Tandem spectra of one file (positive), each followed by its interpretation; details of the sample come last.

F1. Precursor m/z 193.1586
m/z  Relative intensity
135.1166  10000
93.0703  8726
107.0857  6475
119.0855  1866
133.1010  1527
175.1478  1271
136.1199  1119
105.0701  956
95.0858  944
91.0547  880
Low-mass fragments fit 135.1166 C10H15+, 133.1010 C10H13+, 119.0855 C9H11+, 107.0857 C8H11+, 105.0701 C8H9+, 95.0858 C7H11+, 93.0703 C7H9+, 91.0547 C7H7+. Formula: undetermined. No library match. RT 13.8 min.

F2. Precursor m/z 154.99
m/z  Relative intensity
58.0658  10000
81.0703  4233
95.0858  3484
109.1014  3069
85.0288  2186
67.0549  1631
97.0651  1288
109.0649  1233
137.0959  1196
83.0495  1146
Formula: undetermined. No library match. RT 13.8 min.

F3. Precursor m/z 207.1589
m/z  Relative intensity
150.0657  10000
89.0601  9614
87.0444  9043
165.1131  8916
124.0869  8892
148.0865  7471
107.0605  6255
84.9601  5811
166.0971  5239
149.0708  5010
Low-mass fragments fit 124.0869 C6H10N3+, 107.0605 C6H7N2+, 89.0601 C4H9O2+. Formula: undetermined. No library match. RT 13.9 min.

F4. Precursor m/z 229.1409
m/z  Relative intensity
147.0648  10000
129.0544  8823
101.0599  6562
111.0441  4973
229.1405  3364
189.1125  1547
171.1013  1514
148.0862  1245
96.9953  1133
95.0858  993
Formula: undetermined. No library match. RT 13.9 min.

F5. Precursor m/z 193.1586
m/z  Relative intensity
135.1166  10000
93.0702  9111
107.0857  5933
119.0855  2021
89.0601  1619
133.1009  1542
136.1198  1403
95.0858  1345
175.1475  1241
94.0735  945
Low-mass fragments fit 135.1166 C10H15+, 133.1009 C10H13+, 119.0855 C9H11+, 107.0857 C8H11+, 95.0858 C7H11+, 93.0702 C7H9+. Formula: undetermined. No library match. RT 13.9 min.

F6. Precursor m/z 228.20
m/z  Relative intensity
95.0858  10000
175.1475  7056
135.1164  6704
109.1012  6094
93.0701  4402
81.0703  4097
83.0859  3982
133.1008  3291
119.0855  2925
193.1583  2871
Formula: undetermined. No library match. RT 13.9 min.

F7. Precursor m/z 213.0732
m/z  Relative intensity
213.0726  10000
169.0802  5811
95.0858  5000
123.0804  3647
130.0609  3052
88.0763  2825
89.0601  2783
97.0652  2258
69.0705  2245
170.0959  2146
Low-mass fragments fit 97.0652 C6H9O+, 89.0601 C4H9O2+, 69.0705 C5H9+. Formula: undetermined. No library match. RT 13.9 min.

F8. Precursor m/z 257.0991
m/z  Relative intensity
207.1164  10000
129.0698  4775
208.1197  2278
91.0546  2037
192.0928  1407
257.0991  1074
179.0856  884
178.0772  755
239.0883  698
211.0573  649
Low-mass fragments fit 129.0698 C10H9+, 91.0546 C7H7+. Formula: undetermined. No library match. RT 13.9 min.

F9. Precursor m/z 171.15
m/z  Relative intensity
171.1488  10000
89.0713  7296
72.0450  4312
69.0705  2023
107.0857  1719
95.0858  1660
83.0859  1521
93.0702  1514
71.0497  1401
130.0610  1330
Low-mass fragments fit 95.0858 C7H11+, 89.0713 C3H9N2O+, 83.0859 C6H11+, 72.0450 C3H6NO+, 71.0497 C4H7O+, 69.0705 C5H9+. Formula: undetermined. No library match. RT 13.9 min.

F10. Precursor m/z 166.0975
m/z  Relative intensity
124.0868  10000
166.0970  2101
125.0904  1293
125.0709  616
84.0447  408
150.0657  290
Low-mass fragments fit 124.0868 C6H10N3+. Formula: undetermined. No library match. RT 14.0 min.

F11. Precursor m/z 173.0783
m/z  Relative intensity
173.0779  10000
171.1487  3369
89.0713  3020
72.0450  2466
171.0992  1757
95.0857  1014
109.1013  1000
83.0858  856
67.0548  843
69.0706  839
Formula: undetermined. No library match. RT 14.0 min.

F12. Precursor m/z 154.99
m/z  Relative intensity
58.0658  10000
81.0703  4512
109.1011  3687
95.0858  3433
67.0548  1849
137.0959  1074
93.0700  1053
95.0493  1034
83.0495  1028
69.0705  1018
Formula: undetermined. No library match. RT 14.1 min.

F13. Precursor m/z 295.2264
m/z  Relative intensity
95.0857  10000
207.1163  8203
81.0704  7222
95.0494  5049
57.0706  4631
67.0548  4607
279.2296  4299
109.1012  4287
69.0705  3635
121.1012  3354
Low-mass fragments fit 121.1012 C9H13+, 109.1012 C8H13+, 95.0857 C7H11+, 95.0494 C6H7O+, 81.0704 C6H9+, 69.0705 C5H9+, 67.0548 C5H7+, 57.0706 C4H9+. Formula: undetermined. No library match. RT 14.1 min.

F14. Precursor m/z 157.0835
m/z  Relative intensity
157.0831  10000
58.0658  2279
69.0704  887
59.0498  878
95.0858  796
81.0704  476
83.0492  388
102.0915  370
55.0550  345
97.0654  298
Low-mass fragments fit 83.0492 C5H7O+, 59.0498 C3H7O+. Formula: undetermined. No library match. RT 14.1 min.

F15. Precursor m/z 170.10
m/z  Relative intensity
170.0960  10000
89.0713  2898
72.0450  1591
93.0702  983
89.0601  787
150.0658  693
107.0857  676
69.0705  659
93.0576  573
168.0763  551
Low-mass fragments fit 107.0857 C8H11+, 93.0702 C7H9+, 89.0713 C3H9N2O+, 69.0705 C5H9+. Formula: undetermined. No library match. RT 14.2 min.

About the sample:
Species: Streptomyces griseoflavus
MS platform: Q Exactive
Preparation in this study: LC-purified hormaomycin analysed on a Q Exactive mass spectrometer.
Sample metadata: material: hormaomycin (LC purified); run type: standard; strain: W384; method: Q Exactive
Title: hormaomycin (Streptomyces griseoflavus W384)
